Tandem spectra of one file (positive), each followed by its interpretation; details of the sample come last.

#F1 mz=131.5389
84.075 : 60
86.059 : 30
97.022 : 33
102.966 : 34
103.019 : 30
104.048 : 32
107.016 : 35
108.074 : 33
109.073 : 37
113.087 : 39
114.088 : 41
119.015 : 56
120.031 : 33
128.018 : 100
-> Formula: undetermined. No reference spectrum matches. tR 15 s.

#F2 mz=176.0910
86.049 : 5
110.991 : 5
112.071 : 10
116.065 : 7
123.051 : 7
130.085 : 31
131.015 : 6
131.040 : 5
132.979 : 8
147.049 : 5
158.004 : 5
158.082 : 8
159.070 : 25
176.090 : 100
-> Likely formula C7H13NO4 ([M+H]+, ion C7H14NO4+). tR 17 s.

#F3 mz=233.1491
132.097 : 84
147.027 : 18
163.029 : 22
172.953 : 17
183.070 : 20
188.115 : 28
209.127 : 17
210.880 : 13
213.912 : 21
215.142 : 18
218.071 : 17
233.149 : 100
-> The ion is C10H21N2O4+. A better scan would help confirm this. tR 45 s.

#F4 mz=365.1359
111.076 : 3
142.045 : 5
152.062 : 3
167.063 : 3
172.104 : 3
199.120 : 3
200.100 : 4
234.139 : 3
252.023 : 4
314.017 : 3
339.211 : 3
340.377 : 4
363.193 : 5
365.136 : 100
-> Best ion formula, uncertain: C20H22NaO5+. This ion alone may not settle the call. tR 120 s.

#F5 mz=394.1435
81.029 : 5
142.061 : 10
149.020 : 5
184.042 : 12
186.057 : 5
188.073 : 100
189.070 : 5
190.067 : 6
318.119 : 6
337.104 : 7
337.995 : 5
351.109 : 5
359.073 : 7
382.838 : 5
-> Candidate ion formulas, none certain: C18H24N3O5S+ (79% of fragment height). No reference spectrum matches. tR 155 s.

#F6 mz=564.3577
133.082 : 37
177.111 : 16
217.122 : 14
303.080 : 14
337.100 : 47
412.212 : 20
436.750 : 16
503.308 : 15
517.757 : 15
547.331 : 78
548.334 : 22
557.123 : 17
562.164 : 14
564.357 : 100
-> Likely dodecaethylene glycol, OCCOCCOCCOCCOCCOCCOCCOCCOCCOCCOCCOCCO (C24H50O13, [M+NH4]+). tR 158 s.

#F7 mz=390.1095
110.000 : 6
113.029 : 34
140.073 : 10
166.029 : 21
184.041 : 100 C8H10NO2S+
185.043 : 12
207.075 : 66 C10H11N2O3+
209.786 : 6
296.072 : 8
297.068 : 5 C16H13N2O2S+ (C2H7NO3 lost)
327.144 : 7
339.870 : 6
356.125 : 11 C18H18N3O5+ (H2S lost)
390.112 : 17 C18H20N3O5S+ precursor
-> Likely cefprozil, CC=CC1=C(C(=O)O)N2C(=O)C(NC(=O)C(N)c3ccc(O)cc3)C2SC1 or a close isomer (C18H19N3O5S, [M+H]+). Class: Lactams. Confidence 0.74. tR 158 s.
Candidates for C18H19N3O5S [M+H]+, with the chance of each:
- cefprozil, CC=CC1=C(C(=O)O)N2C(=O)C(NC(=O)C(N)c3ccc(O)cc3)C2SC1, p=0.74
- other, p=0.26

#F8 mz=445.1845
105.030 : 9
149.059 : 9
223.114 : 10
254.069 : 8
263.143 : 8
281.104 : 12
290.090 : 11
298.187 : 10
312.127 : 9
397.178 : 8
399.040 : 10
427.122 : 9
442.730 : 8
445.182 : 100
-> The ion is C22H30NaO8+. This ion alone may not settle the call. tR 167 s.

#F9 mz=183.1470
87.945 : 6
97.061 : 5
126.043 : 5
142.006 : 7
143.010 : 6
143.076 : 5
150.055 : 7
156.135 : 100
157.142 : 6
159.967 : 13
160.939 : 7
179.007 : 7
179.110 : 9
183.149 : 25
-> Best ion formula, uncertain: C10H19N2O+. A better scan would help confirm this. Some main peaks are unassigned, so the spectrum may be mixed. tR 180 s.

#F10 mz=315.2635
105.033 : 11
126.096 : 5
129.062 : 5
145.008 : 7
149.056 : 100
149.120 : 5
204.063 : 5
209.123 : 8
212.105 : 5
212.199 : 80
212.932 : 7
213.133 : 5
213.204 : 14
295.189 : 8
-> The ion is C17H35N2O3+. A better scan would help confirm this. Some main peaks are unassigned, so the spectrum may be mixed. tR 198 s.

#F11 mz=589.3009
247.172 : 6
346.187 : 9
354.127 : 6
369.130 : 6
390.193 : 6
421.236 : 7
464.140 : 8
464.220 : 60
465.227 : 49 C28H33O6+
466.235 : 34
467.235 : 16 C30H31N2O3+
586.027 : 9
587.295 : 8
589.303 : 100 C33H41N4O6+ precursor
-> Best ion formula, uncertain: C33H41N4O6+. A better scan would help confirm this. Confidence 0.74. tR 201 s.
Candidates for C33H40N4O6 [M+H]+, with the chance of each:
- C=CC1=C(C)C(CC2=NC(=Cc3[nH]c(CC4NC(=O)C(C)=C4CC)c(C)c3CCC(=O)O)C(CCC(=O)O)=C2C)NC1=O, p=0.25
- CCC1=C(C)C(C=c2[nH]c(=Cc3[nH]c(CC4NC(=O)C(C)=C4CC)c(C)c3CCC(=O)O)c(CCC(=O)O)c2C)=NC1=O, p=0.03
- other, p=0.72

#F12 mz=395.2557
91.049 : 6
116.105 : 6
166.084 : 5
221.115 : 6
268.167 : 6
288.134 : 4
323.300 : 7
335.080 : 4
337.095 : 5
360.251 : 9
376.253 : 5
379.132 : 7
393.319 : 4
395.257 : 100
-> The ion is C24H36NaO3+. This ion alone may not settle the call. tR 208 s.

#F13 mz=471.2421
123.071 : 9
215.181 : 11 C13H27S+
245.165 : 13
309.262 : 48 C20H37S+
310.256 : 14
311.154 : 11 C13H27O6S+
313.092 : 10
338.256 : 13
355.262 : 100 C21H39O2S+
356.267 : 18
372.221 : 11
373.269 : 56 C24H37O3+ (H2O4S lost)
390.479 : 13
471.239 : 12 C24H39O7S+ precursor
-> Best ion formula, uncertain: C24H39O7S+. Class: Steroids and steroid derivatives. Confidence 0.61. tR 209 s.

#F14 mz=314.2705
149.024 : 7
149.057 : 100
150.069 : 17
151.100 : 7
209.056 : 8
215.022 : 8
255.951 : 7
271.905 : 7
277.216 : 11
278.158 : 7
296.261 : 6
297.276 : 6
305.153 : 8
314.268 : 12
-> The ion is C18H36NO3+. A better scan would help confirm this. Some main peaks are unassigned, so the spectrum may be mixed. tR 211 s.

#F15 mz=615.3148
180.099 : 6
202.083 : 14
303.170 : 10
313.153 : 47
314.152 : 5
325.149 : 14
326.156 : 4
413.232 : 4
431.251 : 2
490.230 : 6
493.195 : 4
511.201 : 9
513.211 : 2 C27H30N4NaO5+
615.316 : 100 C33H44N4NaO6+ precursor
-> [M+Na]+ of C33H44N4O6; best candidate, uncertain: Urobilinogen, CCC1=C(C)C(Cc2[nH]c(Cc3[nH]c(CC4NC(=O)C(C)=C4CC)c(C)c3CCC(=O)O)c(CCC(=O)O)c2C)NC1=O. Class: Tetrapyrroles and derivatives. Confidence 0.64. tR 227 s.
Candidates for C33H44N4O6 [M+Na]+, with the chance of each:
- Urobilinogen, CCC1=C(C)C(Cc2[nH]c(Cc3[nH]c(CC4NC(=O)C(C)=C4CC)c(C)c3CCC(=O)O)c(CCC(=O)O)c2C)NC1=O, p=0.64
- CCC1=C(C)C(Cc2[nH]c(Cc3[nH]c(CC4NC(=O)C(CC)=C4C)c(C)c3CCC(=O)O)c(CCC(=O)O)c2C)NC1=O, p=0.09
- other, p=0.27

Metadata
Organism: Homo sapiens
Instrument: maXis
Material: feces
Clinical group: healthy
Data set: DrugMetabolism
MassIVE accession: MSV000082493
